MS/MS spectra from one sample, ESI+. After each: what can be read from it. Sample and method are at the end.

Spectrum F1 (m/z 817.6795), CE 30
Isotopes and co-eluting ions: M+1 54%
very strong [above 50% of base peak] at m/z 184.0732 [C5H15NO4P+].
medium [5-20%] at m/z 185.0763.
Assignment: Probably SM 41:1;O3, C46H93N2O7P, as [M+H]+. Another ion of the same compound would help confirm this. Confidence 0.72. Retention 17.1 min.

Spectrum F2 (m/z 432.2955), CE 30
very strong [above 50% of base peak] at m/z 88.1118 [C5H14N+].
strong [20-50%] at m/z 99.0439 [C5H7O2+].
medium [5-20%] at m/z 59.0602, 63.0930, 269.2582, 281.7166.
Assignment: Ion formula probably C22H42NO7+. This scan alone may not settle the call. Confidence 0.88. The spectrum may be mixed. Retention 17.1 min.

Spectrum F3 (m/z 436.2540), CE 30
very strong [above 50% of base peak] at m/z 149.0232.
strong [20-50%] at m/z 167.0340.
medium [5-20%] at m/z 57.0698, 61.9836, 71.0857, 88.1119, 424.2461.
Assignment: Low-mass fragments fit 88.1119 C5H14N+, 71.0857 C5H11+, 57.0698 C4H9+. The spectrum may be mixed. Retention 17.1 min.

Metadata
Organism: Caenorhabditis elegans
MS platform: Thermo Orbitrap ID-X Tribrid
Study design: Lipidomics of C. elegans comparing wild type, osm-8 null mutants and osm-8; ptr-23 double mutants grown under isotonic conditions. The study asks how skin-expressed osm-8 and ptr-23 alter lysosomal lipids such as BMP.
Sample metadata: time: day 1 adult; material: whole worms (day 1 adults); medium: NGM plates with OP50, 51 mM NaCl; method: positive mode lipidomics, C18; genotype: osm-8(dr170) mutant
Data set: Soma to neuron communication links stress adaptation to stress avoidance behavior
